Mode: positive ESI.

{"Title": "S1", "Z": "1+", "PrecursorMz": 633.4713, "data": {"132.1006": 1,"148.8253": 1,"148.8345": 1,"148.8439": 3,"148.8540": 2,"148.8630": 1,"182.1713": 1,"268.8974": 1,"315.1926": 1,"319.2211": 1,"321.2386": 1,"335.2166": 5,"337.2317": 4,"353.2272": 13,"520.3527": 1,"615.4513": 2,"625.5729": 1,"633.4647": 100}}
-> Tentative composition C36H66NaO7+. The call may need more than this one scan. Confidence 0.78. RT 355 s. Collision energy 27.
Fragment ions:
633.4647 = C36H66NaO7+ (precursor)
353.2272 = C18H34NaO5+
337.2317 = C18H34NaO4+
335.2166 = C18H32NaO4+
321.2386 = C18H34NaO3+
315.1926 = C20H27O3+

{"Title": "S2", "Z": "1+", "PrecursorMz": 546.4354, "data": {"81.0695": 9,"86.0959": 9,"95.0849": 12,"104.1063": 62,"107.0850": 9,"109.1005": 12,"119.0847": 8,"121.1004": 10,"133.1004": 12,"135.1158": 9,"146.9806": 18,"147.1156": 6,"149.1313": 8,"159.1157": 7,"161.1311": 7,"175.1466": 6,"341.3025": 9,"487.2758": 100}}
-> Low-mass fragments fit 161.1311 C12H17+, 159.1157 C12H15+, 149.1313 C11H17+, 147.1156 C11H15+, 135.1158 C10H15+, 133.1004 C10H13+, 121.1004 C9H13+, 119.0847 C9H11+, 109.1005 C8H13+, 107.0850 C8H11+, 104.1063 C5H14NO+, 95.0849 C7H11+, 86.0959 C5H12N+, 81.0695 C6H9+. Possible markers: 104.1063 (choline). Formula: undetermined. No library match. The spectrum may be mixed. RT 356 s. Collision energy 27.

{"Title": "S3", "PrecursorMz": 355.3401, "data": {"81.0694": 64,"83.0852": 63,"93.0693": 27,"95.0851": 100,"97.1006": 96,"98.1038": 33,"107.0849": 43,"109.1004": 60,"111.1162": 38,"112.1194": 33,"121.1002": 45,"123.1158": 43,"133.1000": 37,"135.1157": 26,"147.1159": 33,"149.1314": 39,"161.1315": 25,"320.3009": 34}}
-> Tentative composition C22H44NO2+. The selected precursor is its M+1 isotope peak. Confidence 0.75. The spectrum may be mixed. RT 337 s. Collision energy 27.

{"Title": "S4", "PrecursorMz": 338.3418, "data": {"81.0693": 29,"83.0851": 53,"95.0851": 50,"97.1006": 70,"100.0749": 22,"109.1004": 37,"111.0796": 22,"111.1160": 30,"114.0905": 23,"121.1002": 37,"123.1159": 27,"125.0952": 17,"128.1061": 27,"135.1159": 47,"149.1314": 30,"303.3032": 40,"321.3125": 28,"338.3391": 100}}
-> Likely formula C22H43NO ([M+H]+, ion C22H44NO+). Likely class: Fatty Acyls. Confidence 0.95. RT 312 s. Collision energy 27.
Fragment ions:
338.3391 = C22H44NO+ (precursor)
321.3125 = C22H41O+ (loss of NH3)
303.3032 = C22H39+ (loss of H2O + NH3)
149.1314 = C11H17+
135.1159 = C10H15+
128.1061 = C7H14NO+
125.0952 = C8H13O+
123.1159 = C9H15+
121.1002 = C9H13+
114.0905 = C6H12NO+
111.1160 = C8H15+
111.0796 = C7H11O+
109.1004 = C8H13+
100.0749 = C5H10NO+
97.1006 = C7H13+
95.0851 = C7H11+
83.0851 = C6H11+
81.0693 = C6H9+

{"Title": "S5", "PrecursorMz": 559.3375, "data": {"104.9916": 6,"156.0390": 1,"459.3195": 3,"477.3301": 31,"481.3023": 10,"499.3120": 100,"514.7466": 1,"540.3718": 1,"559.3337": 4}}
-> Precursor loses C2H4O2 to 499.3120. Candidate ion formulas, none certain: C27H53NaO8P+ (score 0.74, explains 82%). If right, neutral C27H53O8P, [M+Na]+. Under C27H53NaO8P+: fragment formulas: 499.3120 C25H49NaO6P+, 481.3023 C25H47NaO5P+. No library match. The spectrum may be mixed. RT 346 s. Collision energy 27.

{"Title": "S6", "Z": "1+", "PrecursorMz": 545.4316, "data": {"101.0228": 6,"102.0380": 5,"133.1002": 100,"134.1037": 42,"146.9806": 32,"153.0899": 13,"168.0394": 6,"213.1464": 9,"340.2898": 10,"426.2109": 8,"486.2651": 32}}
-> Low-mass fragments fit 168.0394 C6H6N3O3+, 133.1002 C10H13+, 101.0228 C4H5O3+. Formula: undetermined. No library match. RT 353 s. Collision energy 27.

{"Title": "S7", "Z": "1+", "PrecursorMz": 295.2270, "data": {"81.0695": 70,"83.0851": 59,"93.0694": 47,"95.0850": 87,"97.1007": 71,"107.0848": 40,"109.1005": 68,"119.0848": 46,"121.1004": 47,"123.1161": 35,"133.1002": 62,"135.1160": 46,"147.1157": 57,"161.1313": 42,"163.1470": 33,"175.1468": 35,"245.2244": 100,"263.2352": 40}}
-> Composition C18H31O3+; not identified further. Confidence 0.99. The spectrum may be mixed. RT 339 s. Collision energy 27.
Fragment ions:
175.1468 = C13H19+
163.1470 = C12H19+
161.1313 = C12H17+
147.1157 = C11H15+
135.1160 = C10H15+
133.1002 = C10H13+
123.1161 = C9H15+
121.1004 = C9H13+
119.0848 = C9H11+
109.1005 = C8H13+
107.0848 = C8H11+
97.1007 = C7H13+
95.0850 = C7H11+
93.0694 = C7H9+
83.0851 = C6H11+
81.0695 = C6H9+

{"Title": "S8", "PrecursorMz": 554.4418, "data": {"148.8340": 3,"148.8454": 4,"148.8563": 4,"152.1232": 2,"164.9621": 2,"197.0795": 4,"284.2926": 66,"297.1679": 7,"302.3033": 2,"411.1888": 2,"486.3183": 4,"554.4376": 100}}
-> Candidate ion formulas, none certain: C32H60NO6+ (score 0.52, explains 55%). Under C32H60NO6+: fragments: 297.1679 C16H25O5+, 284.2926 C18H38NO+, 197.0795 C10H13O4+. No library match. The spectrum may be mixed. RT 348 s. Collision energy 27.

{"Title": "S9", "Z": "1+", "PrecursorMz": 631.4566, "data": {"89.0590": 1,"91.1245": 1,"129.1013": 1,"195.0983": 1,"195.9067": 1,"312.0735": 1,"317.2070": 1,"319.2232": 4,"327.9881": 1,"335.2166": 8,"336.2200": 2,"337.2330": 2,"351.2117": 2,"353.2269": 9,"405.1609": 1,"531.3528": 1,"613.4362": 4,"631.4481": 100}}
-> Low-mass fragments fit 129.1013 C6H13N2O+, 89.0590 C4H9O2+. Formula: undetermined. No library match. RT 355 s. Collision energy 27.

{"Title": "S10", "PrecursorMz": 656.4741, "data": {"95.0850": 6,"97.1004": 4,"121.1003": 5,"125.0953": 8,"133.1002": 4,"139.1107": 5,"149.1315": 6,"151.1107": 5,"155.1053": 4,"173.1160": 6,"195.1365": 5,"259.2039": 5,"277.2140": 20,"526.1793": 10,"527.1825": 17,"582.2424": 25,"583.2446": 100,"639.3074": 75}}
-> Low-mass fragments fit 173.1160 C9H17O3+, 149.1315 C11H17+, 139.1107 C9H15O+, 125.0953 C8H13O+, 95.0850 C7H11+. Formula: undetermined. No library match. The spectrum may be mixed. RT 308 s. Collision energy 27.

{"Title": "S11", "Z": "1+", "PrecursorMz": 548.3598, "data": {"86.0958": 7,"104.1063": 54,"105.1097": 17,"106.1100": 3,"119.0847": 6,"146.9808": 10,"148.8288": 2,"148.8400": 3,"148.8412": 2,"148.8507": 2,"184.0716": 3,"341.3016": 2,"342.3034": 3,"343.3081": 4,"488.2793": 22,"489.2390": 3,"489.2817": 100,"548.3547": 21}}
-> Tentatively the lipid LPC 18:0 or its isomer PC O-18:0 (C26H54NO7P, [M+Na]+). The selected precursor is its M+2 isotope peak. Confidence 0.56. RT 313 s. Collision energy 27.

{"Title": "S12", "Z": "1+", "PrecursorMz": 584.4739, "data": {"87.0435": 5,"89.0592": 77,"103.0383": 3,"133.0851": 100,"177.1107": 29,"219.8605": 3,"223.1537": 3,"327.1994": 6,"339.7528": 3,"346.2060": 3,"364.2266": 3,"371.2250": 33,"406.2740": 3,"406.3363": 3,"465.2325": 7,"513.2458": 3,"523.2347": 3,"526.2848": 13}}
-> [M+NH4]+ of C30H62O9; a weak lead is CCCCCCCCCCCCCCOCCOCCOCCOCCOCCOCCOCCOCCO or something close to it. Confidence 0.59. RT 308 s. Collision energy 27.
Candidates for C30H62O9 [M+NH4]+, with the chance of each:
CCCCCCCCCCCCCCOCCOCCOCCOCCOCCOCCOCCOCCO, p=0.59
not listed, p=0.41
Fragment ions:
371.2250 = C16H35O9+
327.1994 = C14H31O8+
177.1107 = C8H17O4+
133.0851 = C6H13O3+
89.0592 = C4H9O2+
87.0435 = C4H7O2+

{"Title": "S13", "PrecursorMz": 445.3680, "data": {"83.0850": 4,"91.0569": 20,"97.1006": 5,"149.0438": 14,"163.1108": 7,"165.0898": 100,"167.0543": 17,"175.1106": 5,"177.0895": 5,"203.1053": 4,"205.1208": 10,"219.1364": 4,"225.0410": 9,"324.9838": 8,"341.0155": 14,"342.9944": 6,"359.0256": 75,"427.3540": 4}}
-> Tentative composition C29H49O3+. Much of the strong signal is not assigned to this ion. The spectrum may be mixed. RT 348 s. Collision energy 27.

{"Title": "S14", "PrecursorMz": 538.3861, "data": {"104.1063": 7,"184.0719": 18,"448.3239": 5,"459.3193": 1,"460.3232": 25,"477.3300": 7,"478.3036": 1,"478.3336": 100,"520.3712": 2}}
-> Composition C27H57NO7P+; not identified further. The spectrum may be mixed. RT 350 s. Collision energy 27.

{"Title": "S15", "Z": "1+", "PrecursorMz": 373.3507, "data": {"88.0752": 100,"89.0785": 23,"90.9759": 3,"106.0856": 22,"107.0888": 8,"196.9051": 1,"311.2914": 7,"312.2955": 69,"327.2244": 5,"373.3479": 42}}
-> Likely formula C22H45NO3 ([M+H]+, ion C22H46NO3+). Likely class: Fatty Acyls. The selected precursor is its M+1 isotope peak. Confidence 0.93. RT 311 s. Collision energy 27.

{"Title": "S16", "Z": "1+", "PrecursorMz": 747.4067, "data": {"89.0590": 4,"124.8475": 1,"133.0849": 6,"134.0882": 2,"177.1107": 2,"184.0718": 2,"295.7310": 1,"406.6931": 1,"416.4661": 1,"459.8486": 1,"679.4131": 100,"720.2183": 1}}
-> Low-mass fragments fit 133.0849 C6H13O3+. Candidate ion formulas, none certain: C39H59N2O12+ (score 0.15, explains 68%). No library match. RT 308 s. Collision energy 27.

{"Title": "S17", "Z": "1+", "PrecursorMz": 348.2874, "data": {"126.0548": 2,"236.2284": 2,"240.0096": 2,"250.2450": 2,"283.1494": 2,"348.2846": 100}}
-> Composition C20H39NNaO2+; not identified further. Another ion of the same compound would help confirm this. RT 309 s. Collision energy 27.

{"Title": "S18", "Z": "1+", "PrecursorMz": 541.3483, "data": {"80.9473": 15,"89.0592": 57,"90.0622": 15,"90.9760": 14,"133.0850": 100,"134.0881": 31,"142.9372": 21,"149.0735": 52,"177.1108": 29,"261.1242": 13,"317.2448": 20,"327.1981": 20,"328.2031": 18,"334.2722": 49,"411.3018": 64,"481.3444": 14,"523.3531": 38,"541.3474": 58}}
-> Low-mass fragments fit 133.0850 C6H13O3+, 89.0592 C4H9O2+. Possible markers: 133.0850 (polyethylene glycol unit), 89.0592 (polyethylene glycol unit). Formula: undetermined. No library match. RT 357 s. Collision energy 27.

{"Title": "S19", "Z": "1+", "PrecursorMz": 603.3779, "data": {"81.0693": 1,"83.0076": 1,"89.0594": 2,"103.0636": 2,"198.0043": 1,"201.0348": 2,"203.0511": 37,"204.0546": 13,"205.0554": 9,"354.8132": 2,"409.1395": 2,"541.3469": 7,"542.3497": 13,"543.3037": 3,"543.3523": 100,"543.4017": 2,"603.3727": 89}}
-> Tentative composition C33H54NaO8+. The selected precursor is its M+2 isotope peak. RT 315 s. Collision energy 27.

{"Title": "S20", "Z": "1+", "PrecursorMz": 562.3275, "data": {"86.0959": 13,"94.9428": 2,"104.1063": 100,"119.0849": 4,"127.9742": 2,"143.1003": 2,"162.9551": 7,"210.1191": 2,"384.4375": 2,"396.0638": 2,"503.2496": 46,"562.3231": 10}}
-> Tentatively the lipid LPC 18:0 (C26H54NO7P, [M+K]+). Confidence 0.68. RT 313 s. Collision energy 27.
Fragment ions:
562.3231 = C26H54KNO7P+ (precursor)
503.2496 = C23H45KO7P+ (loss of C3H9N)
162.9551 = C2H5KO4P+
104.1063 = C5H14NO+
86.0959 = C5H12N+

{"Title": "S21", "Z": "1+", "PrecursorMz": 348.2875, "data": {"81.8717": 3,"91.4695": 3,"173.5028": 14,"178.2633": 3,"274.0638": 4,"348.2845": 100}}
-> Composition C20H39NNaO2+; not identified further. Another ion of the same compound would help confirm this. RT 317 s. Collision energy 27.

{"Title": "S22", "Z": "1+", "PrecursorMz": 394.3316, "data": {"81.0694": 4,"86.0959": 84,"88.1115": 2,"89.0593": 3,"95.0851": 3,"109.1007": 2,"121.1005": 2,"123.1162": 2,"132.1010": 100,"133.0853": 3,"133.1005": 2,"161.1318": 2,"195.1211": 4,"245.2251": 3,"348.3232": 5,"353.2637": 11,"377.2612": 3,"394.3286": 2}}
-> Tentatively the lipid FA 18:2 amide of leucine (C24H43NO3, [M+H]+). Confidence 0.64. RT 342 s. Collision energy 27.
Fragment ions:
394.3286 = C24H44NO3+ (precursor)
348.3232 = C23H42NO+ (loss of CH2O2)
132.1010 = C6H14NO2+
86.0959 = C5H12N+

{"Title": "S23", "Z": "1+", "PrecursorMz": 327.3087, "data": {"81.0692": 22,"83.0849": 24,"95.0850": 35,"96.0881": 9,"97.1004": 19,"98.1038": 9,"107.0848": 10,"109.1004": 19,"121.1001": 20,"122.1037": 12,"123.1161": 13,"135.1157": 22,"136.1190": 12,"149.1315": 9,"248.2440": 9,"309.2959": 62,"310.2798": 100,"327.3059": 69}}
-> Composition C20H40NO2+; not identified further. The selected precursor is its M+1 isotope peak. RT 309 s. Collision energy 27.

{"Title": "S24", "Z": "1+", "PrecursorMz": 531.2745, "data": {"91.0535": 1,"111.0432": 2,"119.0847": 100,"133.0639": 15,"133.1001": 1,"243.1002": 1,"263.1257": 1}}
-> Candidate ion formulas, none certain: C33H39O6+ (score 0.85, explains 100%). If right, neutral C33H38O6, [M+H]+. Under C33H39O6+: fragment formulas: 133.0639 C9H9O+, 119.0847 C9H11+. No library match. RT 315 s. Collision energy 27.

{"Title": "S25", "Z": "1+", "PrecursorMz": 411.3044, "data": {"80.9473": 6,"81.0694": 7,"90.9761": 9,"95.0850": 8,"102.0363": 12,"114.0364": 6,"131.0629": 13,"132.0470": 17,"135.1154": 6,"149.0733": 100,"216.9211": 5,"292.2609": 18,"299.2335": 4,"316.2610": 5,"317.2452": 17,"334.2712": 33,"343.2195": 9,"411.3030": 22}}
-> Likely formula C23H42N2O2S ([M+H]+, ion C23H43N2O2S+). Likely class: Carboxylic acids and derivatives. Confidence 0.87. RT 324 s. Collision energy 27.
Candidates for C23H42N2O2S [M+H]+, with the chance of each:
CCCCCC=CCC=CCCCCCCCC(=O)NCCC(=O)NCCS (in silico), p=0.22
not listed, p=0.78
Fragment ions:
411.3030 = C23H43N2O2S+ (precursor)
334.2712 = C21H36NO2+ (loss of C2H7NS)
317.2452 = C21H33O2+ (loss of C2H10N2S)
316.2610 = C21H34NO+ (loss of C2H9NOS)
292.2609 = C19H34NO+
149.0733 = C5H13N2OS+
135.1154 = C10H15+
132.0470 = C5H10NOS+
131.0629 = C5H11N2S+
114.0364 = C5H8NS+
102.0363 = C4H8NS+
95.0850 = C7H11+
81.0694 = C6H9+

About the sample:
Species: Helicoverpa armigera
Acquired on: Thermo Fusion Tribrid Orbitrap
This injection: medium: artificial diet; time: late response (48 h); method: positive mode; material: whole larvae; treatment: artificial diet (control); chromatography: Reversed phase; ACQUITY UPLC HSS T3 (100 x 2.1mm,1.8um)
Dataset: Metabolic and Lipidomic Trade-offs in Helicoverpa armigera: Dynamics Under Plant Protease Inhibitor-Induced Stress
